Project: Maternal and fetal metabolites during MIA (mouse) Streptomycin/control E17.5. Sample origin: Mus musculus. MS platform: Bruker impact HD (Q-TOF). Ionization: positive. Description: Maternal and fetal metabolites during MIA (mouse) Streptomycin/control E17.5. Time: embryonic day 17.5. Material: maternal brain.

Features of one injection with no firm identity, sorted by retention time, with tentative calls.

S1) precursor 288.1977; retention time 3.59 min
peak 167.144 I=999 C11H19O+
peak 168.145 I=146
peak 172.114 I=155 C12H14N+
peak 184.113 I=189 C13H14N+
peak 200.145 I=326 C14H18N+ (loss of C4H8O2)
peak 201.153 I=109
peak 218.156 I=208 C14H20NO+ (loss of C4H6O)
peak 242.193 I=691 C17H24N+ (loss of CH2O2)
peak 260.204 I=195 C17H26NO+ (loss of CO)
peak 288.197 I=266 C18H26NO2+ (precursor)
-> Ion formula probably C18H26NO2+. Estimated probability 0.78.

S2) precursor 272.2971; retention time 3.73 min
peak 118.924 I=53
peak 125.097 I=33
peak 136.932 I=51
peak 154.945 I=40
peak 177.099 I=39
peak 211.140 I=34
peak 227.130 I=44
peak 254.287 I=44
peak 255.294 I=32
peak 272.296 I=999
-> Ion formula probably C17H38NO+. A better scan would help confirm this.

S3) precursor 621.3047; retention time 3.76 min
peak 155.011 I=190 C3H8O5P+
peak 203.180 I=106 C15H23+
peak 204.182 I=88
peak 261.041 I=85
peak 269.228 I=137 C20H29+
peak 287.243 I=139
peak 361.276 I=999 C23H37O3+
peak 362.281 I=185
peak 540.004 I=83
peak 603.290 I=158
-> Probably LPI 20:4, C29H49O12P, as [M+H]+. Estimated probability 0.80.

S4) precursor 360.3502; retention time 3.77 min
peak 141.071 I=25
peak 163.080 I=35
peak 298.314 I=337 C19H40NO+ (loss of C2H6O2)
peak 299.317 I=34
peak 304.147 I=30
peak 315.185 I=28
peak 316.159 I=25
peak 342.337 I=30 C21H44NO2+ (loss of H2O)
peak 358.169 I=33
peak 360.348 I=999 C21H46NO3+ (precursor)
-> Ion formula probably C21H46NO3+. Estimated probability 0.61.

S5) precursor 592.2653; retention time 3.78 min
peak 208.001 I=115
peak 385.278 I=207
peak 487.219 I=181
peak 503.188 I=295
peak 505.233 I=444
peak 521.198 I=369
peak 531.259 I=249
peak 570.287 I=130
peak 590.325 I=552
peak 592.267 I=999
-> Ion formula C28H44NNaO9P+; adduct and structure open. This ion alone may not settle the call.

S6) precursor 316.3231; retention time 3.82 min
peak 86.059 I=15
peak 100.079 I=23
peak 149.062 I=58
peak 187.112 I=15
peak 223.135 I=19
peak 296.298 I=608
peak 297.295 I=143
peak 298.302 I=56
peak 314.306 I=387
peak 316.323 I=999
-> Candidate ion formulas, none certain: C19H42NO2+ (score 0.49, explains 44%).

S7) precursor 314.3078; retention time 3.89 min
peak 100.078 I=98 C5H10NO+
peak 118.089 I=40
peak 187.115 I=22
peak 265.920 I=24
peak 281.018 I=22
peak 296.296 I=999 C19H38NO+ (loss of H2O)
peak 297.302 I=206
peak 312.140 I=35
peak 314.308 I=766 C19H40NO2+ (precursor)
-> Ion formula probably C19H40NO2+. A better scan would help confirm this. Estimated probability 0.82.

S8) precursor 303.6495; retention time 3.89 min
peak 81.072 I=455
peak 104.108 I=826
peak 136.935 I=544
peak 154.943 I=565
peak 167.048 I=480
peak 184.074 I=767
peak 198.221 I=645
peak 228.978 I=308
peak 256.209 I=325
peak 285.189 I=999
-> Fragments with one fitting formula: 81.072 C6H9+.

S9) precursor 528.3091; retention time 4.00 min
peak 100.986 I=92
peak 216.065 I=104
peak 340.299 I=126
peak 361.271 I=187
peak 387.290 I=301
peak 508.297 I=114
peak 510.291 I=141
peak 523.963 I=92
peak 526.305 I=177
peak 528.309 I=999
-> Ion formula probably C27H47NO7P+.

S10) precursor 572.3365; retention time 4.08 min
peak 104.108 I=384 C5H14NO+
peak 184.078 I=829 C12H10NO+
peak 313.272 I=261
peak 322.259 I=820 C16H36NO5+
peak 323.264 I=229
peak 425.286 I=999 C24H42O4P+
peak 426.286 I=368
peak 497.306 I=108 C27H46O6P+ (loss of C2H5NO2)
peak 570.360 I=490
peak 572.340 I=595 C29H51NO8P+ (precursor)
-> Ion formula probably C29H51NO8P+. Estimated probability 0.57.

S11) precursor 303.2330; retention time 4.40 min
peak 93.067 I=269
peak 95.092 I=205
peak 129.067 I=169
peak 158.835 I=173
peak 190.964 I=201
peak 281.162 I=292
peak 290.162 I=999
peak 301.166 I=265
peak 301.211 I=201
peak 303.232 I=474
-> Ion formula probably C20H31O2+. Some main peaks are unassigned, so the spectrum may be mixed.

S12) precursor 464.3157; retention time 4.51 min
peak 155.012 I=74 C3H8O5P+
peak 173.021 I=38
peak 195.198 I=17
peak 292.301 I=275 C20H38N+
peak 293.303 I=89
peak 310.312 I=90 C20H40NO+
peak 311.316 I=28
peak 390.284 I=38
peak 446.308 I=33 C23H45NO5P+ (loss of H2O)
peak 464.316 I=999 C23H47NO6P+ (precursor)
-> Probably LPE O-18:2, C23H46NO6P, as [M+H]+. A better scan would help confirm this. Estimated probability 0.71.

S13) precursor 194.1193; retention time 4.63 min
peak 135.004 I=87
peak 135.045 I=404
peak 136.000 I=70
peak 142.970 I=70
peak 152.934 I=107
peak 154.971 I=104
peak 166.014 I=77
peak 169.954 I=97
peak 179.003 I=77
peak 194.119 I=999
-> Ion formula probably C11H16NO2+. A better scan would help confirm this.

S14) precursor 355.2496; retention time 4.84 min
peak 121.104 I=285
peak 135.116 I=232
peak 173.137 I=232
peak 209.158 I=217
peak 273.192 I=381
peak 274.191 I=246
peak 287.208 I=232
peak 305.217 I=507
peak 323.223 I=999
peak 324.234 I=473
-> Ion formula probably C20H35O5+. Some main peaks are unassigned, so the spectrum may be mixed.

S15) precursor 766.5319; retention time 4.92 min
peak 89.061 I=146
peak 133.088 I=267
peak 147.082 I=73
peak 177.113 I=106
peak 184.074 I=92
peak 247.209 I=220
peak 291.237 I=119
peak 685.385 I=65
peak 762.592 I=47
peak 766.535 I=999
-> Fragments with one fitting formula: 89.061 C4H9O2+. Often a marker: 89.061 (polyethylene glycol unit); isomers are possible.

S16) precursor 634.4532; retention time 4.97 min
peak 89.060 I=110 C4H9O2+
peak 121.067 I=31
peak 133.089 I=154
peak 165.092 I=42 C10H13O2+
peak 177.116 I=69
peak 247.207 I=138 C17H27O+
peak 291.234 I=119 C19H31O2+
peak 617.425 I=155
peak 618.431 I=29
peak 634.453 I=999 C33H64NO10+ (precursor)
-> Ion formula C33H64NO10+; adduct and structure open. Estimated probability 1.00.

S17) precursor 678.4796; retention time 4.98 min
peak 89.060 I=109 C4H9O2+
peak 133.087 I=206 C6H13O3+
peak 147.083 I=32 C10H11O+
peak 149.098 I=33 C10H13O+
peak 177.115 I=63 C8H17O4+
peak 247.206 I=107 C17H27O+
peak 291.234 I=136 C19H31O2+
peak 335.259 I=33 C21H35O3+
peak 661.447 I=57
peak 678.480 I=999 C35H68NO11+ (precursor)
-> C35H68NO11+; most likely C35H64O11 as [M+NH4]+. No structure assigned. Estimated probability 0.73.
Candidates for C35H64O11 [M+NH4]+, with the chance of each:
CCCCCCCCCc1ccc(OCCOCCOCCOCCOCCOCCOCCOCCOCCOCCO)cc1: 0.26
CCCCCCC(C)(C)c1ccc(OCCOCCOCCOCCOCCOCCOCCOCCOCCOCCO)cc1: 0.16
CC(C)CC(C)CC(C)c1ccc(OCCOCCOCCOCCOCCOCCOCCOCCOCCOCCO)cc1: 0.04
something else: 0.54

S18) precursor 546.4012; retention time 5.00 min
peak 89.060 I=86
peak 121.066 I=48 C8H9O+
peak 133.087 I=126
peak 177.114 I=53
peak 247.207 I=70 C17H27O+
peak 291.236 I=89 C19H31O2+
peak 403.235 I=73 C20H35O8+
peak 529.375 I=388 C29H53O8+ (loss of NH3)
peak 530.378 I=135
peak 546.402 I=999 C29H56NO8+ (precursor)
-> Tentatively CCCCCCCCCc1ccc(OCCOCCOCCOCCOCCOCCOCCO)cc1 or a related isomer (C29H52O8, [M+NH4]+). Estimated probability 0.52.
Candidates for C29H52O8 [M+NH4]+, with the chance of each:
CCCCCCC(C)(C)c1ccc(OCCOCCOCCOCCOCCOCCOCCO)cc1: 0.21
CCCCCCCCCc1ccc(OCCOCCOCCOCCOCCOCCOCCO)cc1: 0.12
something else: 0.67

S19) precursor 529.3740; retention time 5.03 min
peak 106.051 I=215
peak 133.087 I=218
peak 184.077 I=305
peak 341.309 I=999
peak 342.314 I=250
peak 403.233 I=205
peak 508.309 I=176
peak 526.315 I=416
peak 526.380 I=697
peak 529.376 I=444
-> Fragments with one fitting formula: 106.051 C3H8NO3+.

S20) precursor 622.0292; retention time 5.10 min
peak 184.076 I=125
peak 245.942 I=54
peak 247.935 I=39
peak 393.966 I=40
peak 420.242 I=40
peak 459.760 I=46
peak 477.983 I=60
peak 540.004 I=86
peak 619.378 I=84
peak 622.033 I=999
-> Unassigned.

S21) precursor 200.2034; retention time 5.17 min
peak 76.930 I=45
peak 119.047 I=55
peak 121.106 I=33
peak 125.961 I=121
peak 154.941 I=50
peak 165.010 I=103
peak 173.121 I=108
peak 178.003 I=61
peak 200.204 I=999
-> Ion formula probably C12H26NO+. A better scan would help confirm this.

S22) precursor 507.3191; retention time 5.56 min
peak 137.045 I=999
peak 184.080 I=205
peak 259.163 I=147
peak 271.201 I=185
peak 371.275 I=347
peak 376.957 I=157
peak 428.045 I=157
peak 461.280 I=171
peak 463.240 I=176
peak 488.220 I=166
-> Ion formula probably C26H43N4O6+.

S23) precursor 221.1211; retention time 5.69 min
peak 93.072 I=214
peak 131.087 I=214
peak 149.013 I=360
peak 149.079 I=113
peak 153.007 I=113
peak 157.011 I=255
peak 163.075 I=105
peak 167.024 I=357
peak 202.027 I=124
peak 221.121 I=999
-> Fragments with one fitting formula: 131.087 C10H11+.

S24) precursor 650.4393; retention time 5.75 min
peak 102.090 I=44
peak 184.075 I=999 C5H15NO4P+
peak 185.078 I=80
peak 187.102 I=39
peak 201.093 I=45 C13H13O2+
peak 203.081 I=39
peak 417.747 I=46
peak 493.574 I=45
peak 561.324 I=45
peak 650.441 I=450 C33H65NO9P+ (precursor)
-> Probably PC 25:1;O, C33H64NO9P, as [M+H]+. Estimated probability 0.74.

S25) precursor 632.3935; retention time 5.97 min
peak 105.002 I=156 C3H5O2S+
peak 130.034 I=276 C5H8NOS+
peak 216.034 I=310 C8H10NO4S+
peak 233.059 I=250
peak 400.320 I=328 C21H42N3O4+
peak 401.334 I=151
peak 503.353 I=553
peak 557.347 I=215
peak 557.374 I=236
peak 632.394 I=999 C31H58N3O8S+ (precursor)
-> C31H58N3O8S+; most likely C31H57N3O8S as [M+H]+. No structure assigned. A better scan would help confirm this. Estimated probability 0.83.
Candidates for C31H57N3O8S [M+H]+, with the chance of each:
CCCCCCCCCCCCCCCCCCOC(=O)CCSCC(NC(=O)CCC(N)C(=O)O)C(=O)NCC(=O)O (in silico): 0.18
something else: 0.82

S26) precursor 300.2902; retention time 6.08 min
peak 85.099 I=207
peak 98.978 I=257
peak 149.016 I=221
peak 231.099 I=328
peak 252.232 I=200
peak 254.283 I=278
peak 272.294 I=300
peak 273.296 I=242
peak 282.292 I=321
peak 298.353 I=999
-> Ion formula probably C18H38NO2+.

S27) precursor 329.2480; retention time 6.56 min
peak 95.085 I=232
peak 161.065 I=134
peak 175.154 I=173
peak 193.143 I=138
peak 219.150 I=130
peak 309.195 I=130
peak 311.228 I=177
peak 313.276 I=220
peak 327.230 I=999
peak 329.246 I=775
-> Unassigned.

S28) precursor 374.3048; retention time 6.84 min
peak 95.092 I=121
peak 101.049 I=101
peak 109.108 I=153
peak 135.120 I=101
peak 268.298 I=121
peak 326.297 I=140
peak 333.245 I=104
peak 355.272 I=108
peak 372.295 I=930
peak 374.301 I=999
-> Candidate ion formulas, none certain: C24H40NO2+ (score 0.20, explains 33%).

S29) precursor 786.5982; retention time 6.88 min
peak 146.982 I=74
peak 184.075 I=999 C5H15NO4P+
peak 339.292 I=34
peak 600.514 I=35
peak 603.528 I=92
peak 605.556 I=94 C39H73O4+
peak 782.566 I=100
peak 783.574 I=100
peak 784.573 I=47
peak 786.600 I=194 C44H85NO8P+ (precursor)
-> Ion formula probably C44H85NO8P+. Estimated probability 0.74.

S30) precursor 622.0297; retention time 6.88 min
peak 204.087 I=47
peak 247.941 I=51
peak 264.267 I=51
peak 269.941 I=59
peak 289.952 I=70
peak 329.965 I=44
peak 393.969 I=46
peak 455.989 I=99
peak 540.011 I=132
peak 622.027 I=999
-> Unknown.
